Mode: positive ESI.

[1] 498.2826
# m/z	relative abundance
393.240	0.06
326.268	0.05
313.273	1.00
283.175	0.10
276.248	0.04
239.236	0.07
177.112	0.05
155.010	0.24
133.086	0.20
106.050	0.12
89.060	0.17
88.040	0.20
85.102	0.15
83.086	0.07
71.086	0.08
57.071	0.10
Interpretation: Tentatively the lipid LPS 16:0 (C22H44NO9P, [M+H]+). (p = 0.52). RT 1108 s.
Peaks:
- 393.240 C19H38O6P+ (loss of C3H7NO3)
- 326.268 C19H36NO3+ (loss of C3H9O6P)
- 313.273 C19H37O3+ (loss of C3H8NO6P)
- 239.236 C16H31O+
- 177.112 C8H17O4+
- 155.010 C3H8O5P+
- 133.086 C6H13O3+
- 106.050 C3H8NO3+
- 89.060 C4H9O2+
- 88.040 C3H6NO2+
- 85.102 C6H13+
- 83.086 C6H11+
- 71.086 C5H11+
- 57.071 C4H9+

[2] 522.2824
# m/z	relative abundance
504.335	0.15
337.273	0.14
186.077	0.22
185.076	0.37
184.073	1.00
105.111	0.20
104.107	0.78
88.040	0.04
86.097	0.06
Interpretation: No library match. Formula: undetermined. Low-mass fragments fit 104.107 C5H14NO+, 86.097 C5H12N+. Often a marker: 104.107 (choline); isomers are possible. RT 1109 s.

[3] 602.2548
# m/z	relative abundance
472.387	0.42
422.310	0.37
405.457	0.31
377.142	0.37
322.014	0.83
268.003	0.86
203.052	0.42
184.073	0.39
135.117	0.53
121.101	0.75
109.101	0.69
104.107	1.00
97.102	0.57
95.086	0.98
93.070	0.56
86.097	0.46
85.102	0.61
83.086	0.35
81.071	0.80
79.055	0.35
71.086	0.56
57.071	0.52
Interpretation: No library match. Formula: undetermined. Low-mass fragments fit 135.117 C10H15+, 121.101 C9H13+, 109.101 C8H13+, 104.107 C5H14NO+, 97.102 C7H13+, 95.086 C7H11+, 93.070 C7H9+, 86.097 C5H12N+, 85.102 C6H13+, 83.086 C6H11+, 81.071 C6H9+, 79.055 C6H7+, 71.086 C5H11+, 57.071 C4H9+. Often a marker: 104.107 (choline); isomers are possible. RT 1110 s.

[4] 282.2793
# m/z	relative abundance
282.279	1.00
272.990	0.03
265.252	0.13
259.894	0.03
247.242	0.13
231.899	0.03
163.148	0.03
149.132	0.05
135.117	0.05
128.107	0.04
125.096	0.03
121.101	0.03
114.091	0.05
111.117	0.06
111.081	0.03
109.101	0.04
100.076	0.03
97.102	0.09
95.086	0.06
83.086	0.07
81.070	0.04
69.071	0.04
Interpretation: Tentatively the lipid FA 18:1 amide (C18H35NO, [M+H]+). (p = 0.57). RT 1110 s.
Peaks:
- 282.279 C18H36NO+ precursor
- 265.252 C18H33O+ (loss of NH3)
- 247.242 C18H31+ (loss of H2O + NH3)
- 149.132 C11H17+ (loss of C7H19NO)
- 135.117 C10H15+ (loss of C8H21NO)
- 128.107 C7H14NO+ (loss of C11H22)
- 125.096 C8H13O+ (loss of C10H23N)
- 121.101 C9H13+ (loss of C9H23NO)
- 114.091 C6H12NO+ (loss of C12H24)
- 111.117 C8H15+ (loss of C10H21NO)
- 111.081 C7H11O+ (loss of C11H25N)
- 109.101 C8H13+ (loss of C10H23NO)
- 100.076 C5H10NO+ (loss of C13H26)
- 97.102 C7H13+ (loss of C11H23NO)
- 95.086 C7H11+ (loss of C11H25NO)
- 83.086 C6H11+ (loss of C12H25NO)
- 81.070 C6H9+
- 69.071 C5H9+

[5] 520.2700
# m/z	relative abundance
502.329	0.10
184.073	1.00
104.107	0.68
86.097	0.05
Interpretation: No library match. Tentative formulas, best first: C31H38NO6+ (83% of fragment height). If right, neutral C31H37NO6, [M+H]+. If C31H38NO6+: assigned ions: 104.107 C5H14NO+, 86.097 C5H12N+. RT 1110 s.

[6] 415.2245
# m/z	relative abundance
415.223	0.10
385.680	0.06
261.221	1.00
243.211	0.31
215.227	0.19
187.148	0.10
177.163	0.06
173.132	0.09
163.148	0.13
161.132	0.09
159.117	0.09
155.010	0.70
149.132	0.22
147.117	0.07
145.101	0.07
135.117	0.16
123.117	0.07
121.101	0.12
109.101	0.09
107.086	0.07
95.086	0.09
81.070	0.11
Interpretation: Tentatively the lipid LPA 18:3 (C21H37O7P, [M+H-H2O]+). This ion alone may not settle the call. (p = 0.52). RT 1111 s.
Peaks:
- 415.223 C21H36O6P+ precursor
- 261.221 C18H29O+ (loss of C3H7O5P)
- 243.211 C18H27+ (loss of C3H9O6P)
- 187.148 C14H19+
- 177.163 C13H21+
- 173.132 C13H17+
- 163.148 C12H19+
- 161.132 C12H17+
- 159.117 C12H15+
- 155.010 C3H8O5P+
- 149.132 C11H17+
- 147.117 C11H15+
- 145.101 C11H13+
- 135.117 C10H15+
- 123.117 C9H15+
- 121.101 C9H13+
- 109.101 C8H13+
- 107.086 C8H11+
- 95.086 C7H11+
- 81.070 C6H9+

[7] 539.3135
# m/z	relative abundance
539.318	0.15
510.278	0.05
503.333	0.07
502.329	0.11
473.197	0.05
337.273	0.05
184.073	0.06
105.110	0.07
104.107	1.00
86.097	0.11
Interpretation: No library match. Formula: undetermined. Low-mass fragments fit 104.107 C5H14NO+, 86.097 C5H12N+. Often a marker: 104.107 (choline); isomers are possible. RT 1111 s.

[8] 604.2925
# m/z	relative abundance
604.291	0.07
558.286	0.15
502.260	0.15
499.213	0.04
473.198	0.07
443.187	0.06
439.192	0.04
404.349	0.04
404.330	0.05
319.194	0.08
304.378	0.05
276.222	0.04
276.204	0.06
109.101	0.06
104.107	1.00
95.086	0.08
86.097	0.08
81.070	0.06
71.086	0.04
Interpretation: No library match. Formula: undetermined. Mass differences fit CH2O2 to 558.286. Low-mass fragments fit 109.101 C8H13+, 104.107 C5H14NO+, 95.086 C7H11+, 86.097 C5H12N+, 81.070 C6H9+. Often a marker: 104.107 (choline); isomers are possible. RT 1111 s.

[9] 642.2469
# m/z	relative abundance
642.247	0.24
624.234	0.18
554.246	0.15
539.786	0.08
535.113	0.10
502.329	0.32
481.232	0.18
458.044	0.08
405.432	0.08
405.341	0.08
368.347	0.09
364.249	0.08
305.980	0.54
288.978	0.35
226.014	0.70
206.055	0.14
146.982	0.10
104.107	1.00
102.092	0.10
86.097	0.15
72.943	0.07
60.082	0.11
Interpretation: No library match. Formula: undetermined. Low-mass fragments fit 104.107 C5H14NO+, 102.092 C5H12NO+, 86.097 C5H12N+, 60.082 C3H10N+. Often a marker: 104.107 (choline); isomers are possible. RT 1113 s.

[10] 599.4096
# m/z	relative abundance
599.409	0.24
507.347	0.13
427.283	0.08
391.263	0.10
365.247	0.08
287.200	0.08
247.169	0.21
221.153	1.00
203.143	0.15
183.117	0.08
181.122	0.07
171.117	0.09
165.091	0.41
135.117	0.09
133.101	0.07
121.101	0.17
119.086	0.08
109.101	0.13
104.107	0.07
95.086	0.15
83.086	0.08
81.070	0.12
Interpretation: Best ion formula, uncertain: C40H55O4+. (p = 0.81). RT 1113 s.
Peaks:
- 599.409 C40H55O4+ precursor
- 507.347 C33H47O4+ (loss of C7H8)
- 427.283 C27H39O4+ (loss of C13H16)
- 391.263 C27H35O2+
- 365.247 C25H33O2+
- 287.200 C19H27O2+
- 247.169 C16H23O2+
- 221.153 C14H21O2+
- 203.143 C14H19O+
- 183.117 C14H15+
- 181.122 C11H17O2+
- 171.117 C13H15+
- 165.091 C10H13O2+
- 135.117 C10H15+
- 133.101 C10H13+
- 121.101 C9H13+
- 119.086 C9H11+
- 109.101 C8H13+
- 95.086 C7H11+
- 83.086 C6H11+
- 81.070 C6H9+

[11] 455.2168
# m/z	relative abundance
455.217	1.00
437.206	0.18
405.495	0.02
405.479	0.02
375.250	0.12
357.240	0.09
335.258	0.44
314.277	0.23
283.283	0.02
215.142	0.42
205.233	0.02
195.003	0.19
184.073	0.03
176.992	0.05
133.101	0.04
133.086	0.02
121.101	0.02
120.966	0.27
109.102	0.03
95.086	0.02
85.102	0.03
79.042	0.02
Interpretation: Tentatively the lipid LPA 18:3 (C21H37O7P, [M+Na]+). (p = 0.65). RT 1114 s.
Peaks:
- 455.217 C21H37NaO7P+ precursor
- 437.206 C21H35NaO6P+ (loss of H2O)
- 375.250 C21H36NaO4+ (loss of HPO3)
- 357.240 C21H34NaO3+ (loss of H3PO4)
- 335.258 C19H36NaO3+ (loss of C2HO4P)
- 195.003 C3H9NaO6P+
- 176.992 C3H7NaO5P+
- 133.101 C10H13+
- 133.086 C6H13O3+
- 121.101 C9H13+
- 109.102 C8H13+
- 95.086 C7H11+
- 85.102 C6H13+

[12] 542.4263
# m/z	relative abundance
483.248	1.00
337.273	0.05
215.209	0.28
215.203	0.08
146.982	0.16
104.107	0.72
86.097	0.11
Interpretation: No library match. Formula: undetermined. Low-mass fragments fit 104.107 C5H14NO+, 86.097 C5H12N+. Often a marker: 104.107 (choline); isomers are possible. RT 1114 s.

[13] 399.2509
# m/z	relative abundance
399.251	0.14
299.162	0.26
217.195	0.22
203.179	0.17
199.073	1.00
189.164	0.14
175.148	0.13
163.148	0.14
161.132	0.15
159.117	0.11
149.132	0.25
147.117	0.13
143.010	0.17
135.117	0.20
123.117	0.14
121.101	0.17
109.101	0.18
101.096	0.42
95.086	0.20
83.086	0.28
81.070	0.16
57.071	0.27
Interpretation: [M+H]+ of C18H39O7P; best candidate, uncertain: Tri(butoxyethyl)phosphate, CCCCOCCOP(=O)(OCCOCCCC)OCCOCCCC. (p = 0.58). RT 1116 s.
Peaks:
- 399.251 C18H40O7P+ precursor
- 299.162 C12H28O6P+ (loss of C6H12O)
- 217.195 C16H25+ (loss of C2H15O7P)
- 203.179 C15H23+ (loss of C3H17O7P)
- 199.073 C6H16O5P+
- 189.164 C14H21+
- 175.148 C13H19+
- 163.148 C12H19+
- 161.132 C12H17+
- 159.117 C12H15+
- 149.132 C11H17+
- 147.117 C11H15+
- 143.010 C2H8O5P+
- 135.117 C10H15+
- 123.117 C9H15+
- 121.101 C9H13+
- 109.101 C8H13+
- 101.096 C6H13O+
- 95.086 C7H11+
- 83.086 C6H11+
- 81.070 C6H9+
- 57.071 C4H9+
Candidates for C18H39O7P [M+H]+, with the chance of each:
- 58% Tri(butoxyethyl)phosphate, CCCCOCCOP(=O)(OCCOCCCC)OCCOCCCC
- 42% something else

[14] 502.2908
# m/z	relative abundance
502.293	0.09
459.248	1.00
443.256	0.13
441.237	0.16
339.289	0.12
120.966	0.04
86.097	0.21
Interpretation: Likely the lipid LPE 18:1 (C23H46NO7P, [M+Na]+). (p = 0.81). RT 1117 s.
Peaks:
- 502.293 C23H46NNaO7P+ precursor
- 459.248 C21H41NaO7P+ (loss of C2H5N)
- 441.237 C21H39NaO6P+ (loss of C2H7NO)
- 86.097 C5H12N+

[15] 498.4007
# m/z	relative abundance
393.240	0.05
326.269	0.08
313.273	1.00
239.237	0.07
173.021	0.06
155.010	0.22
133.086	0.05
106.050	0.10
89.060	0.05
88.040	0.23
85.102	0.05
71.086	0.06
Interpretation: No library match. Formula: undetermined. Low-mass fragments fit 106.050 C3H8NO3+, 88.040 C3H6NO2+, 85.102 C6H13+, 71.086 C5H11+. RT 1120 s.

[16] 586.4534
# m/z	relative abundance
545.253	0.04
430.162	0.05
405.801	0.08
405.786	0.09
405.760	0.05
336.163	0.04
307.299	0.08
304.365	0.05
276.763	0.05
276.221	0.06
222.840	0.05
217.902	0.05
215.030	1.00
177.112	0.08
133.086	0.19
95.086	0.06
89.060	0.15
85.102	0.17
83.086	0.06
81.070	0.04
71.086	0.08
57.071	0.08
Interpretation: Best ion formula, uncertain: C29H64NO10+. Much of the strong signal is not assigned to this ion. RT 1120 s.

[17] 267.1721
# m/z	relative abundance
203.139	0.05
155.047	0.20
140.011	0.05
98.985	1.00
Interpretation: Tentatively Tributyl phosphate, CCCCOP(=O)(OCCCC)OCCCC or a related isomer (C12H27O4P, [M+H]+). (p = 0.67). RT 1122 s.
Peaks:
- 155.047 C4H12O4P+ (loss of C8H16)
- 98.985 H4O4P+ (loss of C12H24)
Candidates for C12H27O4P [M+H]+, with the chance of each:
- 29% Tributyl phosphate, CCCCOP(=O)(OCCCC)OCCCC
- 9% Triisobutyl phosphate, CC(C)COP(=O)(OCC(C)C)OCC(C)C
- 62% something else

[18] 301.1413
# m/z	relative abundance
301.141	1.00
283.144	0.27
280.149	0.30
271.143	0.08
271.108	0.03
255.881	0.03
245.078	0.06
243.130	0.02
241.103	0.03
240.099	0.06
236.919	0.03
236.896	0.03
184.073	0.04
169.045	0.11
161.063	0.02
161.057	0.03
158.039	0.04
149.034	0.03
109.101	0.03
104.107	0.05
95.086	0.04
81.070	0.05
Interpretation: Best ion formula, uncertain: C16H22NaO4+. RT 1122 s.

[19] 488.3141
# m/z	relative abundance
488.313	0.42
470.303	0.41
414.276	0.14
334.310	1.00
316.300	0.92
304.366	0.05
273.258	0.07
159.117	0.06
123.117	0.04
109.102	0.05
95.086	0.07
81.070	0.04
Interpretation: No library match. Tentative formulas, best first: C25H47NO6P+ (93% of fragment height); C27H42N3O5+ (90% of fragment height). If right, neutral C25H46NO6P, [M+H]+. If C25H47NO6P+: peaks explained: 470.303 C25H45NO5P+, 414.276 C22H41NO4P+, 334.310 C22H40NO+, 316.300 C22H38N+, 273.258 C20H33+, 159.117 C12H15+, 123.117 C9H15+, 109.102 C8H13+, 95.086 C7H11+, 81.070 C6H9+. Mass differences fit H2O to 470.303. RT 1123 s.

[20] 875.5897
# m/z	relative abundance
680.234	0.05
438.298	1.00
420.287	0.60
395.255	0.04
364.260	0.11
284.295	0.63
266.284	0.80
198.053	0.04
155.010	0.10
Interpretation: Best ion formula, uncertain: C42H89N2O12P2+. (p = 0.58). RT 1126 s.
Peaks:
- 438.298 C21H45NO6P+
- 420.287 C21H43NO5P+
- 364.260 C18H39NO4P+
- 284.295 C18H38NO+
- 266.284 C18H36N+
- 198.053 C5H13NO5P+
- 155.010 C3H8O5P+

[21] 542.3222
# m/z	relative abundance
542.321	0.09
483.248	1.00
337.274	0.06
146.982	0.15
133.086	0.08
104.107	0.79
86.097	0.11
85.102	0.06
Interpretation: Likely formula C26H50NO7P ([M+Na]+, ion C26H50NNaO7P+). Class: Glycerophospholipids. (p = 0.95). RT 1127 s.
Peaks:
- 542.321 C26H50NNaO7P+ precursor
- 483.248 C23H41NaO7P+ (loss of C3H9N)
- 337.274 C21H37O3+
- 146.982 C2H5NaO4P+
- 104.107 C5H14NO+
- 86.097 C5H12N+
- 85.102 C6H13+

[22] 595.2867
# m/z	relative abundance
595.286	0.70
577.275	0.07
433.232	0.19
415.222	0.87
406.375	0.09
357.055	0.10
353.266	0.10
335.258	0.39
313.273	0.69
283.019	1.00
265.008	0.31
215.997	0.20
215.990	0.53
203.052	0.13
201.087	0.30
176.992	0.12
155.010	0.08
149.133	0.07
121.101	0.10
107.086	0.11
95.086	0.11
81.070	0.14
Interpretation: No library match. Formula: undetermined. Mass differences fit C6H10O5 to 433.232, C6H12O6 to 415.222. Low-mass fragments fit 149.133 C11H17+, 121.101 C9H13+, 107.086 C8H11+, 95.086 C7H11+, 81.070 C6H9+. RT 1128 s.

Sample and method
Organism: Euploea core
Instrument: Q Exactive
Study design: Untargeted metabolomics of a gut segment (midgut, MG1) from the butterfly Euploea core.
Project: Euploeacore ECMG1gutsegment untargeted mzxml
MassIVE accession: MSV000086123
